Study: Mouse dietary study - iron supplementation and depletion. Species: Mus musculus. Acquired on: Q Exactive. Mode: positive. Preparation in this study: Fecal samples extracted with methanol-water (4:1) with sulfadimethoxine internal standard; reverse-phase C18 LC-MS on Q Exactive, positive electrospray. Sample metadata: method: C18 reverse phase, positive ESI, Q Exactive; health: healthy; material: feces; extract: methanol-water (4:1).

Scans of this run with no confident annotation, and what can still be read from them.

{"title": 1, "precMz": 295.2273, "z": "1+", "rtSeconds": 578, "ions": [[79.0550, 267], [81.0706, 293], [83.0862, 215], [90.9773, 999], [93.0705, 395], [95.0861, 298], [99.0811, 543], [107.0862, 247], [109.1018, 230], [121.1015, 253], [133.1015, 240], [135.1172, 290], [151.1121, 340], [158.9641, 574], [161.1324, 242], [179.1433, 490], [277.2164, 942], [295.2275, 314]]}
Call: The ion is C18H31O3+.
Fragment ions: 79.0550 C6H7+ | 81.0706 C6H9+ | 83.0862 C6H11+ | 93.0705 C7H9+ | 95.0861 C7H11+ | 99.0811 C6H11O+ | 107.0862 C8H11+ | 109.1018 C8H13+ | 121.1015 C9H13+ | 133.1015 C10H13+ | 135.1172 C10H15+ | 151.1121 C10H15O+ | 161.1324 C12H17+ | 179.1433 C12H19O+ | 277.2164 C18H29O2+ | 295.2275 C18H31O3+ precursor

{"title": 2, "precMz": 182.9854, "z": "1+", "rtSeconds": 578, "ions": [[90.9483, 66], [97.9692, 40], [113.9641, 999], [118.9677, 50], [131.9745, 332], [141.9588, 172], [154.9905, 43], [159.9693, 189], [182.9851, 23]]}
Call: Likely inorganic or metal-containing ion.

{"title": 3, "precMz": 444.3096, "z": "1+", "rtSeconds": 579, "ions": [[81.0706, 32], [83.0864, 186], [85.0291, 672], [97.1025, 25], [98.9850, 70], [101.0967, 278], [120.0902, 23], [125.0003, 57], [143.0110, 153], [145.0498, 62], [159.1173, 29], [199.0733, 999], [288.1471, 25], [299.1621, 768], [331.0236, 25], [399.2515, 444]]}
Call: C20H47NO7P+; most likely C20H43O7P as [M+NH4]+. No structure assigned. A better scan would help confirm this.
Fragment ions: 83.0864 C6H11+ | 85.0291 C4H5O2+ | 98.9850 H4O4P+ | 101.0967 C6H13O+ | 125.0003 C2H6O4P+ | 143.0110 C2H8O5P+ | 145.0498 C6H9O4+ | 199.0733 C6H16O5P+ | 299.1621 C12H28O6P+ | 399.2515 C18H40O7P+

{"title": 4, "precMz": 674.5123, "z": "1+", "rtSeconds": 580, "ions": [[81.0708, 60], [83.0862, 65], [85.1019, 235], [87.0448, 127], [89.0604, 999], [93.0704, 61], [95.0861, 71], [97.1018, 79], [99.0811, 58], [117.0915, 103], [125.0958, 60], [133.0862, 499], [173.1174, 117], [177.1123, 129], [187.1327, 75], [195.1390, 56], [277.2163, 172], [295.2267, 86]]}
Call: Low-mass fragments fit 133.0862 C6H13O3+, 117.0915 C6H13O2+, 99.0811 C6H11O+, 97.1018 C7H13+, 95.0861 C7H11+, 93.0704 C7H9+, 89.0604 C4H9O2+, 87.0448 C4H7O2+, 85.1019 C6H13+, 83.0862 C6H11+, 81.0708 C6H9+.

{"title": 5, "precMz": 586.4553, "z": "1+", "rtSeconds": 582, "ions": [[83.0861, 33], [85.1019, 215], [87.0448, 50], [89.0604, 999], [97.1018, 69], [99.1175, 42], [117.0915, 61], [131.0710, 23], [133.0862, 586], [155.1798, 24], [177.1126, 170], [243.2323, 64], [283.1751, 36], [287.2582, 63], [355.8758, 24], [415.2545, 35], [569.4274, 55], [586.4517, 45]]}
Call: [M+NH4]+ of C29H60O10; probably CCCCCCCCCCCOCCOCCOCCOCCOCCOCCOCCOCCOCCO or a near isomer. Class: Organooxygen compounds.
Fragment ions: 85.1019 C6H13+ | 87.0448 C4H7O2+ | 89.0604 C4H9O2+ | 97.1018 C7H13+ | 99.1175 C7H15+ | 117.0915 C6H13O2+ | 133.0862 C6H13O3+ | 177.1126 C8H17O4+ | 243.2323 C15H31O2+ | 287.2582 C17H35O3+ | 569.4274 C29H61O10+ | 586.4517 C29H64NO10+ precursor
Structure candidates for C29H60O10 [M+NH4]+, most likely first: 70% CCCCCCCCCCCOCCOCCOCCOCCOCCOCCOCCOCCOCCO | 30% other

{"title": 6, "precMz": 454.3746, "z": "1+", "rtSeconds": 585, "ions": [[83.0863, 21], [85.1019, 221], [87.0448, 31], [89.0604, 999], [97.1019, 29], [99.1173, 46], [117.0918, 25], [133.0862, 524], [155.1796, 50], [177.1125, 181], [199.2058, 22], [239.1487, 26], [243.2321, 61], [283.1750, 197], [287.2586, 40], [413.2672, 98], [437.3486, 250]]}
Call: [M+NH4]+ of C23H48O7; a weak lead is CCCCCCCCCCCOCCOCCOCCOCCOCCOCCO or something close to it. Class: Organooxygen compounds.
Fragment ions: 85.1019 C6H13+ | 89.0604 C4H9O2+ | 99.1173 C7H15+ | 133.0862 C6H13O3+ | 155.1796 C11H23+ | 177.1125 C8H17O4+ | 243.2321 C15H31O2+ | 283.1750 C12H27O7+ | 437.3486 C23H49O7+
Structure candidates for C23H48O7 [M+NH4]+, most likely first: 66% CCCCCCCCCCCOCCOCCOCCOCCOCCOCCO | 34% other

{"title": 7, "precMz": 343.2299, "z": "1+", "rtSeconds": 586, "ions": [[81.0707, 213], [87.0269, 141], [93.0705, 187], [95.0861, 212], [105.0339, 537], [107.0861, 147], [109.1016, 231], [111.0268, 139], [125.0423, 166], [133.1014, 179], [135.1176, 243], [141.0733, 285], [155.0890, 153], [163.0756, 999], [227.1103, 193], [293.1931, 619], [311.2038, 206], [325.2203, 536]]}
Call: Candidate ion formulas, none certain: C19H35O3S+, score 0.55. If C19H35O3S+: assigned ions: 325.2203 C19H33O2S+, 311.2038 C18H31O2S+, 293.1931 C18H29OS+, 227.1103 C12H19O2S+, 163.0756 C10H11O2+, 155.0890 C9H15S+, 141.0733 C8H13S+, 135.1176 C10H15+, 133.1014 C10H13+, 125.0423 C7H9S+, 111.0268 C6H7S+, 109.1016 C8H13+, 107.0861 C8H11+, 105.0339 C7H5O+, 95.0861 C7H11+, 93.0705 C7H9+, 87.0269 C4H7S+, 81.0707 C6H9+. Losses from the precursor: H2O to 325.2203, CH4O to 311.2038.

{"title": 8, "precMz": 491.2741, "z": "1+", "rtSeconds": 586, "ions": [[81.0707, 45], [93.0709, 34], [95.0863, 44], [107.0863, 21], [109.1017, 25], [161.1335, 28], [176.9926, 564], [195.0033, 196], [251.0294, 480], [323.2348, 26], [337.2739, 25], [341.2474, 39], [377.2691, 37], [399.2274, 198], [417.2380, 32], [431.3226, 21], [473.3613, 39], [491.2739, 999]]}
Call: A weak lead: LPG O-16:1, C22H45O8P, [M+Na]+.
Fragment ions: 81.0707 C6H9+ | 93.0709 C7H9+ | 95.0863 C7H11+ | 109.1017 C8H13+ | 161.1335 C12H17+ | 176.9926 C3H7NaO5P+ | 195.0033 C3H9NaO6P+ | 251.0294 C6H13NaO7P+ | 399.2274 C19H37NaO5P+ | 417.2380 C19H39NaO6P+ | 491.2739 C22H45NaO8P+ precursor

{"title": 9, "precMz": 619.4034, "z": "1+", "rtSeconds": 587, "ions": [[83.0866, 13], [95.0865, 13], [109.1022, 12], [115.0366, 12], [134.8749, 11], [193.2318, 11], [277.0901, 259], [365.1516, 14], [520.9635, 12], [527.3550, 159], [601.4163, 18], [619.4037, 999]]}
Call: Candidate ion formulas, none certain: C30H60NaO11+, score 0.53. The first would be C30H60O11 as [M+Na]+. If C30H60NaO11+: fragments: 527.3550 C27H52NaO8+, 277.0901 C9H18NaO8+, 115.0366 C3H8NaO3+, 109.1022 C8H13+, 95.0865 C7H11+, 83.0866 C6H11+.

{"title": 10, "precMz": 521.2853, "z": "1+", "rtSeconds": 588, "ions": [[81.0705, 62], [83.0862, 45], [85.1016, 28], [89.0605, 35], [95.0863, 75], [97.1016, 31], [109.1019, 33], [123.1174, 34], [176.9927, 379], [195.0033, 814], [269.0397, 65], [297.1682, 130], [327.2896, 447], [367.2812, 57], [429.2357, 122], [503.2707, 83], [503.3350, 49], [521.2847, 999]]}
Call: A weak lead: LPG 17:0, C23H47O9P, [M+Na]+. Another ion of the same compound would help confirm this.
Fragment ions: 81.0705 C6H9+ | 83.0862 C6H11+ | 89.0605 C4H9O2+ | 95.0863 C7H11+ | 109.1019 C8H13+ | 123.1174 C9H15+ | 176.9927 C3H7NaO5P+ | 195.0033 C3H9NaO6P+ | 297.1682 C14H26NaO5+ | 327.2896 C20H39O3+ | 521.2847 C23H47NaO9P+ precursor

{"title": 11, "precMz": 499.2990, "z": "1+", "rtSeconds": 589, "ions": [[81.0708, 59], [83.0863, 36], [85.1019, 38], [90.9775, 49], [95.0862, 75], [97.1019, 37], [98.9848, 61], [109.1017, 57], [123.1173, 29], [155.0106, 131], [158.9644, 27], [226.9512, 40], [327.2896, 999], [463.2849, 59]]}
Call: Low-mass fragments fit 109.1017 C8H13+, 95.0862 C7H11+, 81.0708 C6H9+.

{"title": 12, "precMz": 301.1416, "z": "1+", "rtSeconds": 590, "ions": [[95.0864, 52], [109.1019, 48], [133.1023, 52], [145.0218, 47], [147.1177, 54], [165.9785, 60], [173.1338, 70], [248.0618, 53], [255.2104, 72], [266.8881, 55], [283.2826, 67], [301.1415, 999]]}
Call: Tentative composition C16H22NaO4+. A better scan would help confirm this.

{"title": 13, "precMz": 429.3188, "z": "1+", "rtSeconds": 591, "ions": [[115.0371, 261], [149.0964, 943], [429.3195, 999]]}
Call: C22H46NaO6+; most likely C22H46O6 as [M+Na]+. No structure assigned.
Fragment ions: 115.0371 C3H8NaO3+ | 149.0964 C10H13O+ | 429.3195 C22H46NaO6+ precursor

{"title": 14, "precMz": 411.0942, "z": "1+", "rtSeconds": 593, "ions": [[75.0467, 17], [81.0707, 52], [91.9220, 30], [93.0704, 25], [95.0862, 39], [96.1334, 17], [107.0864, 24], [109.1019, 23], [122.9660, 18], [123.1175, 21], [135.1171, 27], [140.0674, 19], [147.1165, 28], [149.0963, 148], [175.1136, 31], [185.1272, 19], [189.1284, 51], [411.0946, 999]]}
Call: Low-mass fragments fit 135.1171 C10H15+, 123.1175 C9H15+, 109.1019 C8H13+, 107.0864 C8H11+, 95.0862 C7H11+, 93.0704 C7H9+, 81.0707 C6H9+.

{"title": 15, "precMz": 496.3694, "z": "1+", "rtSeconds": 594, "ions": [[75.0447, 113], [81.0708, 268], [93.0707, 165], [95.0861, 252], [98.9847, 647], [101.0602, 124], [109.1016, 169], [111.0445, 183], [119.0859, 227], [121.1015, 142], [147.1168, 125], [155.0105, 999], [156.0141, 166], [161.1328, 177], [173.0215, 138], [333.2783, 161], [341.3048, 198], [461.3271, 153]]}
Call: Low-mass fragments fit 161.1328 C12H17+, 147.1168 C11H15+, 121.1015 C9H13+, 119.0859 C9H11+, 111.0445 C6H7O2+, 109.1016 C8H13+, 101.0602 C5H9O2+, 95.0861 C7H11+, 93.0707 C7H9+, 81.0708 C6H9+, 75.0447 C3H7O2+.

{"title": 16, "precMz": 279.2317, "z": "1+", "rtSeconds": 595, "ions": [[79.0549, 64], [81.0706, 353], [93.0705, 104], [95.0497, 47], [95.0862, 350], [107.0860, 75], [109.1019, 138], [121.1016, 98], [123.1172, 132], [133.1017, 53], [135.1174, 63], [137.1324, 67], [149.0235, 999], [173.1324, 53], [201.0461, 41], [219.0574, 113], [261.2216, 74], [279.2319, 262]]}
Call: The ion is C18H31O2+. Possibly formed in the source.

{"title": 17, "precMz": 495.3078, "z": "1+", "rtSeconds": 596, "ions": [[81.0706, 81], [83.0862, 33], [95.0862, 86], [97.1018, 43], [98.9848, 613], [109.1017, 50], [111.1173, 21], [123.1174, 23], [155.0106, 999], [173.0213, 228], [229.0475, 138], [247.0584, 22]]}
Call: C24H48O8P+; most likely C24H47O8P as [M+H]+. No structure assigned. Class: Glycerophospholipids.
Fragment ions: 81.0706 C6H9+ | 95.0862 C7H11+ | 97.1018 C7H13+ | 98.9848 H4O4P+ | 109.1017 C8H13+ | 155.0106 C3H8O5P+ | 173.0213 C3H10O6P+ | 229.0475 C6H14O7P+

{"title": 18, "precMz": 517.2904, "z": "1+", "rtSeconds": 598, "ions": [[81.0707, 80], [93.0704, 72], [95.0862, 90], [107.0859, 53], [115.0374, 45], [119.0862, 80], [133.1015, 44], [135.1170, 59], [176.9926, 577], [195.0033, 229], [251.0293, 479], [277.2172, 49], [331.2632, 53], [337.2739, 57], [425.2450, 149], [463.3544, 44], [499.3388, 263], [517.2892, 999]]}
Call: A weak lead: LPG O-18:2, C24H47O8P, [M+Na]+. A better scan would help confirm this.
Fragment ions: 81.0707 C6H9+ | 93.0704 C7H9+ | 95.0862 C7H11+ | 107.0859 C8H11+ | 115.0374 C3H8NaO3+ | 119.0862 C9H11+ | 133.1015 C10H13+ | 135.1170 C10H15+ | 176.9926 C3H7NaO5P+ | 195.0033 C3H9NaO6P+ | 251.0293 C6H13NaO7P+ | 277.2172 C18H29O2+ | 517.2892 C24H47NaO8P+ precursor

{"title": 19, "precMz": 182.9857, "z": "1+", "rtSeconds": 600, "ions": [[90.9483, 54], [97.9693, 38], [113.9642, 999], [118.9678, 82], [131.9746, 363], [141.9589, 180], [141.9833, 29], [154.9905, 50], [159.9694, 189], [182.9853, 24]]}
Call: Likely inorganic or metal-containing ion.

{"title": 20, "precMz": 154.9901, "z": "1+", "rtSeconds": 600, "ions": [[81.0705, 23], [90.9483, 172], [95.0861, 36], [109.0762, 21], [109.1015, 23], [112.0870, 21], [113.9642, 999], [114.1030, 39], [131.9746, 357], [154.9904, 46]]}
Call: Reads as iron adduct ion (FeC4H7N2O+).

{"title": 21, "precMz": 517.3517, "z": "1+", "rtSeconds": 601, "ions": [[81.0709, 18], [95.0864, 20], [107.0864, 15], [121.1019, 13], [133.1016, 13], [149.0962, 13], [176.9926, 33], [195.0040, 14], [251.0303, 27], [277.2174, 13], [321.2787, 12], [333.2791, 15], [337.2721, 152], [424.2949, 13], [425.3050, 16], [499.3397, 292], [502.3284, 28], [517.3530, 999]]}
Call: Tentative composition C29H50NaO6+.
Fragment ions: 81.0709 C6H9+ | 95.0864 C7H11+ | 107.0864 C8H11+ | 121.1019 C9H13+ | 133.1016 C10H13+ | 149.0962 C10H13O+ | 277.2174 C18H29O2+ | 333.2791 C22H37O2+ | 337.2721 C19H38NaO3+ | 499.3397 C29H48NaO5+ | 517.3530 C29H50NaO6+ precursor

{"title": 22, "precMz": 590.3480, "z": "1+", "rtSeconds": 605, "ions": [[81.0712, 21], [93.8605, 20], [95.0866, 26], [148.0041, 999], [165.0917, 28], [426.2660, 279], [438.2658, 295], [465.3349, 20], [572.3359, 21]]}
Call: C31H53NNaO6S+; most likely C31H53NO6S as [M+Na]+. No structure assigned. Class: Prenol lipids.
Fragment ions: 426.2660 C21H41NNaO4S+ | 438.2658 C22H41NNaO4S+
Structure candidates for C31H53NO6S [M+Na]+, most likely first: 15% Cc1c(C)c2c(c(C)c1O)CCC(C)(CCCC(C)CCCC(C)CCCC(C)C(=O)NCCS(=O)(=O)O)O2 (in silico) | 85% other

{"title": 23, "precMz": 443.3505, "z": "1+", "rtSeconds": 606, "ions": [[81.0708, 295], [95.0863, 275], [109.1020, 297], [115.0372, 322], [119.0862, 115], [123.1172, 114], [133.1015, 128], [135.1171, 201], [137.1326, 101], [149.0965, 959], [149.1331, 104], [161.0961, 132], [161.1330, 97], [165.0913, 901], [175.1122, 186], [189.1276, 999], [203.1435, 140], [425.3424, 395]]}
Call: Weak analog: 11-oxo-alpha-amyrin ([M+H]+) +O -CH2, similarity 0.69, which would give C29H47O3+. Candidate ion formulas, none certain: C29H47O3+, score 0.69; C24H47N2O5+, score 0.23. If C29H47O3+: fragment formulas: 425.3424 C29H45O2+, 203.1435 C14H19O+, 189.1276 C13H17O+, 175.1122 C12H15O+, 165.0913 C10H13O2+, 161.1330 C12H17+, 161.0961 C11H13O+, 149.1331 C11H17+, 149.0965 C10H13O+, 137.1326 C10H17+, 135.1171 C10H15+, 133.1015 C10H13+, 123.1172 C9H15+, 119.0862 C9H11+, 109.1020 C8H13+, 95.0863 C7H11+, 81.0708 C6H9+.

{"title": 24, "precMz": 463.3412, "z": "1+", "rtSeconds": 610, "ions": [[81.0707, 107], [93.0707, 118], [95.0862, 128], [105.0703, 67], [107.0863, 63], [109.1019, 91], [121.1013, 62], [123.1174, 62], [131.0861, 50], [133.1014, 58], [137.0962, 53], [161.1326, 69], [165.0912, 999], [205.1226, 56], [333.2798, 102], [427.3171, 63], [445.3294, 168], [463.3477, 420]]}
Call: Tentative composition C28H47O5+. A better scan would help confirm this.
Fragment ions: 81.0707 C6H9+ | 93.0707 C7H9+ | 95.0862 C7H11+ | 105.0703 C8H9+ | 107.0863 C8H11+ | 109.1019 C8H13+ | 121.1013 C9H13+ | 123.1174 C9H15+ | 131.0861 C10H11+ | 133.1014 C10H13+ | 137.0962 C9H13O+ | 161.1326 C12H17+ | 165.0912 C10H13O2+ | 205.1226 C13H17O2+ | 333.2798 C22H37O2+ | 463.3477 C28H47O5+ precursor

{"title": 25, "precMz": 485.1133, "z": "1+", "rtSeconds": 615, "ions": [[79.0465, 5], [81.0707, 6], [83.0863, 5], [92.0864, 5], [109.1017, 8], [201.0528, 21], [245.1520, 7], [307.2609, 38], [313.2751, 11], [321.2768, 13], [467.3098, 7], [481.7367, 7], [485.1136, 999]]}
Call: Tentative composition C23H21F3N2NaO3S+. Another ion of the same compound would help confirm this.
